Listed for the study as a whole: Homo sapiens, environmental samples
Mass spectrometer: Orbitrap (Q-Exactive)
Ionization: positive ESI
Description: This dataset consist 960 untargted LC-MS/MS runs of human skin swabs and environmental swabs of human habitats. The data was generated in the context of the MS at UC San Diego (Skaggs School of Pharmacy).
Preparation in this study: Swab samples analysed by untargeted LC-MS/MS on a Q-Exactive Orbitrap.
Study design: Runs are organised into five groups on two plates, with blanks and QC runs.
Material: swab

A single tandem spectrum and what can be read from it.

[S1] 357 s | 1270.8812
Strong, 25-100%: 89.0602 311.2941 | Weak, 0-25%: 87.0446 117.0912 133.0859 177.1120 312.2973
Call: Fragments with one fitting formula: 133.0859 C6H13O3+, 89.0602 C4H9O2+, 87.0446 C4H7O2+. Often a marker: 133.0859 (polyethylene glycol unit), 89.0602 (polyethylene glycol unit); isomers are possible.
